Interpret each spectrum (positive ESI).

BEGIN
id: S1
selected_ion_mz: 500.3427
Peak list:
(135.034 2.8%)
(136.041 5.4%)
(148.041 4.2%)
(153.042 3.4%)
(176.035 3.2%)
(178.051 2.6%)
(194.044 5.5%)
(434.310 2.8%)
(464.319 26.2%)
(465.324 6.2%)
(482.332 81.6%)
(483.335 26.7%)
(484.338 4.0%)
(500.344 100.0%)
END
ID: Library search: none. Formula: undetermined. Precursor loses H2O to 482.332, 2 H2O to 464.319. Retention 757 s.

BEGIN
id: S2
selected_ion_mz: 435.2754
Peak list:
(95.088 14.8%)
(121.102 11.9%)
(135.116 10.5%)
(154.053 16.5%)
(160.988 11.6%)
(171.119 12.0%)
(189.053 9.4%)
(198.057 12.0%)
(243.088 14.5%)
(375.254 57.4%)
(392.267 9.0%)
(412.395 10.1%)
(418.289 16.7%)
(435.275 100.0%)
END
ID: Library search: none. Formula: undetermined. Precursor loses HNCO to 392.267, C2H4O2 to 375.254. Small ions: 135.116 C10H15+, 121.102 C9H13+. Retention 744 s.

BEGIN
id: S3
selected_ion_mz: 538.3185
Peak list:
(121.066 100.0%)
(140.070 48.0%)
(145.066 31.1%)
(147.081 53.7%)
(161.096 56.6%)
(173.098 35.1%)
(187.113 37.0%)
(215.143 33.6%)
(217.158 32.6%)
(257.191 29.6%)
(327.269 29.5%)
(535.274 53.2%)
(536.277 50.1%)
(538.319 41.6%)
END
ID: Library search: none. Formula: undetermined. Retention 738 s.

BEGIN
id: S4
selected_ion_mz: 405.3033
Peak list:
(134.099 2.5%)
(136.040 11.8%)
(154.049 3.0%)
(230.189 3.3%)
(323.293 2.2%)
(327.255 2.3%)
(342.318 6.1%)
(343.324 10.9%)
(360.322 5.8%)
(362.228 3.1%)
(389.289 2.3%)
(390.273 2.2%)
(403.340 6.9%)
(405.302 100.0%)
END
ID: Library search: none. Formula: undetermined. Precursor loses C6H6 to 327.255. Small ions: 154.049 C7H8NO3+. Retention 755 s.

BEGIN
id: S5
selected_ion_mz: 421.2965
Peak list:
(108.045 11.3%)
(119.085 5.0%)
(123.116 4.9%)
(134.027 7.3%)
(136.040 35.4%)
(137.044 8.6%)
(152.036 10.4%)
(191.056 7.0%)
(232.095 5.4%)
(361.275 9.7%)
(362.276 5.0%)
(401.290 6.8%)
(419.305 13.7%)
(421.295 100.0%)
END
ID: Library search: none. Formula: undetermined. Precursor loses HF to 401.290, C2H4O2 to 361.275. Small ions: 123.116 C9H15+, 119.085 C9H11+. Retention 743 s.

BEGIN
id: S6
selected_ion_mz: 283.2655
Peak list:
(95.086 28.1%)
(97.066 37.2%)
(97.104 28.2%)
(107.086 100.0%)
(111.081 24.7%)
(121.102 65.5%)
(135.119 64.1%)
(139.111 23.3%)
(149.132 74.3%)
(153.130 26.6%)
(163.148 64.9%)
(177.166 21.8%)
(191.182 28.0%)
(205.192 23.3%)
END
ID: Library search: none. Formula: undetermined. Small ions: 111.081 C7H11O+, 95.086 C7H11+. Retention 751 s.

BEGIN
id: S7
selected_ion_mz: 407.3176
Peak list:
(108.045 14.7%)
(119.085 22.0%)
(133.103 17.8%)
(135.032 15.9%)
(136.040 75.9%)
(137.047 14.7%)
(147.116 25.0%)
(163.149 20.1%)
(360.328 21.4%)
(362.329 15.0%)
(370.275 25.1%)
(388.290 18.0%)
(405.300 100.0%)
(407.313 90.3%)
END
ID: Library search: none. Formula: undetermined. Small ions: 147.116 C11H15+, 119.085 C9H11+. Retention 750 s.

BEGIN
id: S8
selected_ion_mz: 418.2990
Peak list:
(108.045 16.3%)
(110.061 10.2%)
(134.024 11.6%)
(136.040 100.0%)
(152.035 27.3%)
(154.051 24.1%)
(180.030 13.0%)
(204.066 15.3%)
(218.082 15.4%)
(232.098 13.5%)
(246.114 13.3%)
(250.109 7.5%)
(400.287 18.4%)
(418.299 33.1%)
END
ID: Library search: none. Formula: undetermined. Precursor loses H2O to 400.287. Small ions: 108.045 C6H6NO+. Retention 739 s.

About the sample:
Listed for the study as a whole: Homo sapiens, Rattus norvegicus
Acquired on: maXis
Preparation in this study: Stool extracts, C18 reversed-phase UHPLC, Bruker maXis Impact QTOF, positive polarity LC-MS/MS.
Material: stool
Method: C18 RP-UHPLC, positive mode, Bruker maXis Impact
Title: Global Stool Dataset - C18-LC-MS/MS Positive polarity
